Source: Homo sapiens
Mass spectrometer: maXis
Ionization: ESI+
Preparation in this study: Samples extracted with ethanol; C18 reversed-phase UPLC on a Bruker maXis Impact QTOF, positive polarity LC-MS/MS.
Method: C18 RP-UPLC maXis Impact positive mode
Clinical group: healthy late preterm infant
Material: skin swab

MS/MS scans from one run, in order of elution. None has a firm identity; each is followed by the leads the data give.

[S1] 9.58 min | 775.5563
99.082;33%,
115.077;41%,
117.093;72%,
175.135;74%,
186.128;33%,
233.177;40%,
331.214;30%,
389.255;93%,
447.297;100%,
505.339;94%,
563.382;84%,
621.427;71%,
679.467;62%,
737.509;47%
Small ions: 117.093 C6H13O2+, 99.082 C6H11O+.

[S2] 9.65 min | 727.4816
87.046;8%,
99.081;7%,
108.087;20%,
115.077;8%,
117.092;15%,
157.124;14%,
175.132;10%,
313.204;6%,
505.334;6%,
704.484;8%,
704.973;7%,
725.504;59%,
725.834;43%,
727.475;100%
Small ions: 157.124 C9H17O2+, 87.046 C4H7O2+.

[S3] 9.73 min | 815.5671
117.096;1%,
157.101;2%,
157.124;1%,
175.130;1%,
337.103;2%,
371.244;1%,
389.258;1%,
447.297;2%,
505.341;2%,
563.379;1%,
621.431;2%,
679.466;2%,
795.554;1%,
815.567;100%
Best ion formula, uncertain: C46H81NaO8P+. Another ion of the same compound would help confirm this.
Peak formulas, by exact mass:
  563.379 = C31H57NaO5P+
  157.124 = C9H17O2+
  157.101 = C12H13+

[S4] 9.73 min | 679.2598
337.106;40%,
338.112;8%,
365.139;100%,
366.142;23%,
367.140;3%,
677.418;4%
Tentative formulas, best first: C33H43O15+ (score 0.36, explains 93%).

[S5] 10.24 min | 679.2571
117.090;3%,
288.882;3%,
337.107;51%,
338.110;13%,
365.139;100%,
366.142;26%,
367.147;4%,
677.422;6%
Tentative formulas, best first: C33H43O15+ (score 0.31, explains 88%); C31H44NaO15+ (score 0.20, explains 88%); C28H43N2O17+ (score 0.12, explains 88%).

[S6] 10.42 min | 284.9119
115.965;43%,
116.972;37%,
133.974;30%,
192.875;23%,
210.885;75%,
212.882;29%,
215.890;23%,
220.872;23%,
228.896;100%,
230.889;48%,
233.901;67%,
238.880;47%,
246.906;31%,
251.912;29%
Likely inorganic or metal-containing ion.

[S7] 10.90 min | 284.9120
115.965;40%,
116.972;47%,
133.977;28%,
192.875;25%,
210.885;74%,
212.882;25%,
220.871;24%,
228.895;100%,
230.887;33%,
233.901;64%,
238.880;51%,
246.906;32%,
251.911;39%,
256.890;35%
Likely inorganic or metal-containing ion.

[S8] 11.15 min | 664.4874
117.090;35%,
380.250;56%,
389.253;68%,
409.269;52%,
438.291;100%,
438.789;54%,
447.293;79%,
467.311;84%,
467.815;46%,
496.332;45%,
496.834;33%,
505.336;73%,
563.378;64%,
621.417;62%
Best ion formula, uncertain: C35H71NO8P+. Another ion of the same compound would help confirm this.

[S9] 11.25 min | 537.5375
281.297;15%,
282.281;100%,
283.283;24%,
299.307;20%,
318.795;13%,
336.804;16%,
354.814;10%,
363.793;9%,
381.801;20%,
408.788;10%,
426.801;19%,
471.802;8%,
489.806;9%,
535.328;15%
[M+H]+ of C34H68N2O2; a weak lead is N-[2-(hexadecanoylamino)ethyl]hexadecanamide, CCCCCCCCCCCCCCCC(=O)NCCNC(=O)CCCCCCCCCCCCCCC or something close to it.
Peak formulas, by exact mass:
  299.307 = C18H39N2O+
  282.281 = C18H36NO+
  281.297 = C18H37N2+
Chance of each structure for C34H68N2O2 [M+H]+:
  N-[2-(hexadecanoylamino)ethyl]hexadecanamide, CCCCCCCCCCCCCCCC(=O)NCCNC(=O)CCCCCCCCCCCCCCC, p=65%
  other, p=35%

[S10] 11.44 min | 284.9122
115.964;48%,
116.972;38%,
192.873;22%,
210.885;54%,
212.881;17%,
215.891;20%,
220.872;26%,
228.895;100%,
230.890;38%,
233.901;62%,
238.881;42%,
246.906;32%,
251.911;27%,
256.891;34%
Likely inorganic or metal-containing ion.

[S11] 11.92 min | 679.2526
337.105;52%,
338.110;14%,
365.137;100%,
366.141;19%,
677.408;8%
Tentative formulas, best first: C40H39O10+ (score 0.12, explains 90%).

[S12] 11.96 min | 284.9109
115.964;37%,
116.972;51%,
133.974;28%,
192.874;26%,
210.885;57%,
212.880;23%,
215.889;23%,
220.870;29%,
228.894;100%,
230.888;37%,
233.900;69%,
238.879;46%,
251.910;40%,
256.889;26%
Likely inorganic or metal-containing ion.

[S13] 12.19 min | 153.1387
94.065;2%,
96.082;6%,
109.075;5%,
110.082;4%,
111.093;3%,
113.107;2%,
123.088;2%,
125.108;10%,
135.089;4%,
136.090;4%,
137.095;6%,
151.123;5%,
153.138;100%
The ion is C9H17N2+. This scan alone may not settle the call.
Peak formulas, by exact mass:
  153.138 = C9H17N2+ (precursor)
  125.108 = C7H13N2+ (loss of C2H4)
  113.107 = C6H13N2+ (loss of C3H4)
  111.093 = C6H11N2+ (loss of C3H6)
  109.075 = C6H9N2+ (loss of C3H8)
  96.082 = C6H10N+ (loss of C3H7N)
  94.065 = C6H8N+ (loss of C3H9N)

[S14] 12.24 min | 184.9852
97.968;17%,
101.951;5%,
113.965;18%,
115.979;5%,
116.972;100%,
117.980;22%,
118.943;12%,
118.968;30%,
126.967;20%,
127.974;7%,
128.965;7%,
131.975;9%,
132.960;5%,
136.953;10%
Likely inorganic or metal-containing ion.

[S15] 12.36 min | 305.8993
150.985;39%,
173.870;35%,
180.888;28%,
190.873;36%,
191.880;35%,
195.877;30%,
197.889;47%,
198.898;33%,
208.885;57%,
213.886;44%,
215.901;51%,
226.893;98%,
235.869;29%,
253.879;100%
Likely inorganic or metal-containing ion.
